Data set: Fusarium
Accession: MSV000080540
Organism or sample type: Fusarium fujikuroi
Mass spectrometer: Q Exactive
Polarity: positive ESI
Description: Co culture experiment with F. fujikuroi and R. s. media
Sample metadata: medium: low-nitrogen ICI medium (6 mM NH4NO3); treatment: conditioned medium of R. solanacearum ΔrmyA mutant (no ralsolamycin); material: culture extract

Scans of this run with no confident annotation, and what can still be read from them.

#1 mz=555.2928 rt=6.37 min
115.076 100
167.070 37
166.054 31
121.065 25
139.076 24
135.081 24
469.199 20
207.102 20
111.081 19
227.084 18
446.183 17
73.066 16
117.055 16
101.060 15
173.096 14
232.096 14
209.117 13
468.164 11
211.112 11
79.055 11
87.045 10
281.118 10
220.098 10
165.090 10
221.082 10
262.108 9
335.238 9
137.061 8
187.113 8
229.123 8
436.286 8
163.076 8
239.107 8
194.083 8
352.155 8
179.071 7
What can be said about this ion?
Small ions: 135.081 C9H11O+, 121.065 C8H9O+, 117.055 C5H9O3+, 115.076 C6H11O2+, 111.081 C7H11O+, 101.060 C5H9O2+, 87.045 C4H7O2+, 73.066 C4H9O+. No confident formula. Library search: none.

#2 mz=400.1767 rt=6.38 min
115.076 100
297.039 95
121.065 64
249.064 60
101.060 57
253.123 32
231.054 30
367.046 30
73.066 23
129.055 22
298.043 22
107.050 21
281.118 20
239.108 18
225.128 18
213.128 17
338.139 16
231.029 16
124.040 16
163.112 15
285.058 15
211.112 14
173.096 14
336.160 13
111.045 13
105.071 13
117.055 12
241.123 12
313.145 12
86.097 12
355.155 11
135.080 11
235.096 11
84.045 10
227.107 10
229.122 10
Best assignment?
Small ions: 129.055 C6H9O3+, 124.040 C6H6NO2+, 121.065 C8H9O+, 117.055 C5H9O3+, 115.076 C6H11O2+, 111.045 C6H7O2+, 107.050 C7H7O+, 105.071 C8H9+, 101.060 C5H9O2+, 86.097 C5H12N+, 84.045 C4H6NO+, 73.066 C4H9O+. Formula candidates: C22H26NO6+ 0.21. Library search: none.

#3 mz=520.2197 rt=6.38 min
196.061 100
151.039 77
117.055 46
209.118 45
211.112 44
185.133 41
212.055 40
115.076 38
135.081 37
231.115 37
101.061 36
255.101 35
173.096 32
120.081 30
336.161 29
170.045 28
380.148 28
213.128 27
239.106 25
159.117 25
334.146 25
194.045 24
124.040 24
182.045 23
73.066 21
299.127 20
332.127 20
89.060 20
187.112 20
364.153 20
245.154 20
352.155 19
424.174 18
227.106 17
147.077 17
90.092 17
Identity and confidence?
Small ions: 147.077 C5H11N2O3+, 135.081 C9H11O+, 124.040 C6H6NO2+, 120.081 C8H10N+, 117.055 C5H9O3+, 115.076 C6H11O2+, 101.061 C5H9O2+, 90.092 C4H12NO+, 89.060 C4H9O2+, 73.066 C4H9O+. Possible markers: 120.081 (phenylalanine immonium), 89.060 (polyethylene glycol unit). No confident formula. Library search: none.

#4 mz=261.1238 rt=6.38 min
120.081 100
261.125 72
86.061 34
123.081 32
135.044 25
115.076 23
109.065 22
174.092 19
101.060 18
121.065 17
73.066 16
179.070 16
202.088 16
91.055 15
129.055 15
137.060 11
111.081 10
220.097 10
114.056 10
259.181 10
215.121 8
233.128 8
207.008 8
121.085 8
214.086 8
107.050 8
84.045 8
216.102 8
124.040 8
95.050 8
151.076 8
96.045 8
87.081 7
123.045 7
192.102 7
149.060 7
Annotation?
Likely formula C14H16N2O3 ([M+H]+, ion C14H17N2O3+).
Chance of each structure for C14H16N2O3 [M+H]+: cyclo(Phe-4-Hyp), O=C1C(Cc2ccccc2)N=C(O)C2CC(O)CN12 0.10; cyclo(-L-Phe-D-6-Hyp), O=C1C(Cc2ccccc2)N=C(O)C2(O)CCCN12 0.07; none of these 0.83
Annotated peaks: 261.125 = precursor; 233.128 = C13H17N2O2+ loss of CO; 220.097 = C12H14NO3+ loss of C2H3N; 216.102 = C13H14NO2+ loss of CH3NO; 214.086 = C13H12NO2+ loss of CH5NO; 202.088 = C12H12NO2+ loss of C2H5NO; 192.102 = C11H14NO2+ loss of C3H3NO; 179.070 = C10H11O3+ loss of C4H6N2; 174.092 = C11H12NO+ loss of C3H5NO2; 151.076 = C9H11O2+; 149.060 = C9H9O2+; 137.060 = C8H9O2+; 135.044 = C8H7O2+; 129.055 = C6H9O3+; 124.040 = C6H6NO2+; 123.081 = C8H11O+; 123.045 = C7H7O2+; 121.065 = C8H9O+; 120.081 = C8H10N+; 115.076 = C6H11O2+; 114.056 = C5H8NO2+; 111.081 = C7H11O+; 109.065 = C7H9O+; 107.050 = C7H7O+; 101.060 = C5H9O2+; 96.045 = C5H6NO+; 95.050 = C6H7O+; 91.055 = C7H7+; 87.081 = C5H11O+; 86.061 = C4H8NO+; 84.045 = C4H6NO+; 73.066 = C4H9O+

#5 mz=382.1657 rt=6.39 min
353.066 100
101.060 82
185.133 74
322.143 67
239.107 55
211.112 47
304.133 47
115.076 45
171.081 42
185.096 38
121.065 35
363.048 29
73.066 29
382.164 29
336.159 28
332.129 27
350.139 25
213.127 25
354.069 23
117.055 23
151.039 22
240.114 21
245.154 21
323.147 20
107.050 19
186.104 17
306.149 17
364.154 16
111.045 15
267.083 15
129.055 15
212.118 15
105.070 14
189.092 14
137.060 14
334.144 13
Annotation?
Ion formula probably C22H24NO5+. Possibly formed in the source.
Annotated peaks: 382.164 = precursor; 364.154 = C22H22NO4+ loss of H2O; 350.139 = C21H20NO4+ loss of CH4O; 334.144 = C21H20NO3+ loss of CH4O2; 332.129 = C21H18NO3+ loss of CH6O2; 306.149 = C20H20NO2+ loss of C2H4O3; 304.133 = C20H18NO2+ loss of C2H6O3; 245.154 = C16H21O2+; 239.107 = C16H15O2+; 211.112 = C15H15O+; 189.092 = C12H13O2+; 185.133 = C14H17+; 185.096 = C13H13O+; 171.081 = C12H11O+; 151.039 = C8H7O3+; 137.060 = C8H9O2+; 129.055 = C6H9O3+; 121.065 = C8H9O+; 117.055 = C5H9O3+; 115.076 = C6H11O2+; 111.045 = C6H7O2+; 107.050 = C7H7O+; 105.070 = C8H9+; 101.060 = C5H9O2+; 73.066 = C4H9O+

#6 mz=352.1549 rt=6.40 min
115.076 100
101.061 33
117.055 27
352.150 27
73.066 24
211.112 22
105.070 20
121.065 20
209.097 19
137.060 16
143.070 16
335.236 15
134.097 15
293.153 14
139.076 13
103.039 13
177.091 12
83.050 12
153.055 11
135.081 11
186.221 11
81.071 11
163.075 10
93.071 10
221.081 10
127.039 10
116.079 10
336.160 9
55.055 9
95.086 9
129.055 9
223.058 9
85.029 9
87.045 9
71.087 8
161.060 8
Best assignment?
Formula candidates: C21H22NO4+ 0.88; C16H27NNaO4S+ 0.11. The first would be C21H21NO4 as [M+H]+. If C21H22NO4+: assigned ions: 221.081 C12H13O4+, 211.112 C15H15O+, 209.097 C15H13O+, 177.091 C11H13O2+, 163.075 C10H11O2+, 161.060 C10H9O2+, 153.055 C8H9O3+, 143.070 C7H11O3+, 139.076 C8H11O2+, 137.060 C8H9O2+, 135.081 C9H11O+, 134.097 C9H12N+, 129.055 C6H9O3+, 127.039 C6H7O3+, 121.065 C8H9O+, 117.055 C5H9O3+, 115.076 C6H11O2+, 105.070 C8H9+, 103.039 C4H7O3+, 101.061 C5H9O2+, 95.086 C7H11+, 93.071 C7H9+, 87.045 C4H7O2+, 85.029 C4H5O2+, 83.050 C5H7O+, 81.071 C6H9+, 73.066 C4H9O+, 71.087 C5H11+, 55.055 C4H7+. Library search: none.

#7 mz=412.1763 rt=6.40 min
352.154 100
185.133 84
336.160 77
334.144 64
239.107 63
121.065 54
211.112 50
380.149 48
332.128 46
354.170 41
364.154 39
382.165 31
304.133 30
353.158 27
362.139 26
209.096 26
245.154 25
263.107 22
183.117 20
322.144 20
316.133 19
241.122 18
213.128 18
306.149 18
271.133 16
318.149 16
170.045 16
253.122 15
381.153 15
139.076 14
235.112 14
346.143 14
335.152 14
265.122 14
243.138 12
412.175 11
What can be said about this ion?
Likely metal adduct ion.

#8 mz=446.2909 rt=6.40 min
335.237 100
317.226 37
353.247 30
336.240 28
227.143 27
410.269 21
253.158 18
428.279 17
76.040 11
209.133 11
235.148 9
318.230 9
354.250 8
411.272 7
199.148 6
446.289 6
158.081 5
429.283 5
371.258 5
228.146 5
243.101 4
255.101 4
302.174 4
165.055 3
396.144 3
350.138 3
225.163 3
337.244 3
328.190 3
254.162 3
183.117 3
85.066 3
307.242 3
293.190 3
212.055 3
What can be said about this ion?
Tentatively 7-oxo-glycodeoxycholate, CC(CCC(=O)NCC(=O)O)C1CCC2C3C(=O)CC4CC(O)CCC4(C)C3CC(O)C12C or a related isomer (C26H41NO6, [M+H-H2O]+). Likely class: Steroids and steroid derivatives.
Chance of each structure for C26H41NO6 [M+H-H2O]+: 7-oxo-glycodeoxycholate, CC(CCC(=O)NCC(=O)O)C1CCC2C3C(=O)CC4CC(O)CCC4(C)C3CC(O)C12C 0.42; none of these 0.58
Annotated peaks: 446.289 = precursor; 353.247 = C24H33O2+ loss of C2H7NO3; 335.237 = C24H31O+; 317.226 = C24H29+; 253.158 = C18H21O+; 227.143 = C16H19O+; 209.133 = C16H17+; 199.148 = C15H19+; 158.081 = C7H12NO3+; 76.040 = C2H6NO2+

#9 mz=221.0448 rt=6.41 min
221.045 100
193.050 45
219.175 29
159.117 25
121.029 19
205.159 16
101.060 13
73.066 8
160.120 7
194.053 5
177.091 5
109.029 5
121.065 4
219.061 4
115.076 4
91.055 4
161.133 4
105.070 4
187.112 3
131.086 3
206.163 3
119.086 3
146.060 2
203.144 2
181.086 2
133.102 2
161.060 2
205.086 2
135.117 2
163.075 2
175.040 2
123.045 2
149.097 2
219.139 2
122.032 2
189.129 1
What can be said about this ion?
Mass differences fit CO to 193.050. Small ions: 109.029 C6H5O2+, 91.055 C7H7+. No confident formula. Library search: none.

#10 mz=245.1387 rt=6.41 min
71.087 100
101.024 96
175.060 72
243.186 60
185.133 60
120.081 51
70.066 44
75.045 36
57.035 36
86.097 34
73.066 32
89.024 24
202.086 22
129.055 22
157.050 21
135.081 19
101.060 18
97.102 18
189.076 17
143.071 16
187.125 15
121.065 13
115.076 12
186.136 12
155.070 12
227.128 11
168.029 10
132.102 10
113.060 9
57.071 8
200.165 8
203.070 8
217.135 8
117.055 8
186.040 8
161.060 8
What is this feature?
Mass differences fit C4H8 to 189.076. Small ions: 143.071 C7H11O3+, 129.055 C6H9O3+, 120.081 C8H10N+, 117.055 C5H9O3+, 115.076 C6H11O2+, 113.060 C6H9O2+, 101.060 C5H9O2+, 101.024 C4H5O3+, 97.102 C7H13+, 89.024 C3H5O3+, 86.097 C5H12N+, 75.045 C3H7O2+, 73.066 C4H9O+, 71.087 C5H11+. Possible markers: 120.081 (phenylalanine immonium), 86.097 (leucine or isoleucine immonium). No confident formula. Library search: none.

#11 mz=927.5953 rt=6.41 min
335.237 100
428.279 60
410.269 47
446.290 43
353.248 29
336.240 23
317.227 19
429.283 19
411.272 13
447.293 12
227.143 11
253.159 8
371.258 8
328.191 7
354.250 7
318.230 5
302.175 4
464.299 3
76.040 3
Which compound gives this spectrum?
Ion formula probably C52H83N2O12+.
Annotated peaks: 446.290 = C26H40NO5+; 428.279 = C26H38NO4+; 410.269 = C26H36NO3+; 371.258 = C24H35O3+; 353.248 = C24H33O2+; 335.237 = C24H31O+; 328.191 = C20H26NO3+; 317.227 = C24H29+; 253.159 = C18H21O+; 227.143 = C16H19O+

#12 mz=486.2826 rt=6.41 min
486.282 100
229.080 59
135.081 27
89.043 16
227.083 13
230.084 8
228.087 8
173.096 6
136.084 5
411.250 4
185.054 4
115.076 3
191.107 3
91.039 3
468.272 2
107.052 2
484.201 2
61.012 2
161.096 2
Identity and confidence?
Ion formula probably C26H41NNaO6+. Another ion of the same compound would help confirm this.

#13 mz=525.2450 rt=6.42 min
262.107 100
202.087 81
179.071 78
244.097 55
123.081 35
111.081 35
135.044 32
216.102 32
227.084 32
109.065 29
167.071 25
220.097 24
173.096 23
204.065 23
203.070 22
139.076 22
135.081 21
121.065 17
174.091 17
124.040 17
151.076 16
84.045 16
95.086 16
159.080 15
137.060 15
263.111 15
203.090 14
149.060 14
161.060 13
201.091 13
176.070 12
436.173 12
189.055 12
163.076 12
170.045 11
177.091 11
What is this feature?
Small ions: 135.081 C9H11O+, 124.040 C6H6NO2+, 123.081 C8H11O+, 121.065 C8H9O+, 111.081 C7H11O+, 109.065 C7H9O+, 95.086 C7H11+, 84.045 C4H6NO+. Possible markers: 84.045 (glutamate or glutamine fragment). Formula candidates: C26H41N2O5S2+ 0.11. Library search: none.

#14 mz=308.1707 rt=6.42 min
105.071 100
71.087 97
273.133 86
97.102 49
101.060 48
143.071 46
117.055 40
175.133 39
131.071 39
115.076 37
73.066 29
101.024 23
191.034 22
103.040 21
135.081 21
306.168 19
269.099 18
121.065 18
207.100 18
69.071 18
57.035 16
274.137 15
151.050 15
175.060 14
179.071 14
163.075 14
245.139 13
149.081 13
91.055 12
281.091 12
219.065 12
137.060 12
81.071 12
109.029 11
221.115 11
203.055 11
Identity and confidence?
Formula candidates: C13H26NO7+ 0.65. The first would be C13H22O7 as [M+NH4]+. If C13H26NO7+: peaks explained: 273.133 C13H21O6+, 245.139 C12H21O5+, 179.071 C10H11O3+, 175.133 C9H19O3+, 175.060 C7H11O5+, 163.075 C10H11O2+, 149.081 C6H13O4+, 143.071 C7H11O3+, 137.060 C8H9O2+, 135.081 C9H11O+, 131.071 C6H11O3+, 121.065 C8H9O+, 117.055 C5H9O3+, 115.076 C6H11O2+, 109.029 C6H5O2+, 105.071 C8H9+, 103.040 C4H7O3+, 101.060 C5H9O2+, 101.024 C4H5O3+, 97.102 C7H13+, 91.055 C7H7+, 81.071 C6H9+, 73.066 C4H9O+, 71.087 C5H11+, 69.071 C5H9+, 57.035 C3H5O+. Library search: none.

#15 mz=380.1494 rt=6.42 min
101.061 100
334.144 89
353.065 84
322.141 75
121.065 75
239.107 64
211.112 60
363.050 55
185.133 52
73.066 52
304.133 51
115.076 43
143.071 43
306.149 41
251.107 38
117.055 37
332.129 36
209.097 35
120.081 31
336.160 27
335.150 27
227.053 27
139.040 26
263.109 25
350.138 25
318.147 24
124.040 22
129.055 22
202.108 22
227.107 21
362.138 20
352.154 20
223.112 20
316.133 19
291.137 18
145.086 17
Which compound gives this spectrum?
Probably not a sample metabolite as such: calcium adduct ion, CaC16H26N3O5+.
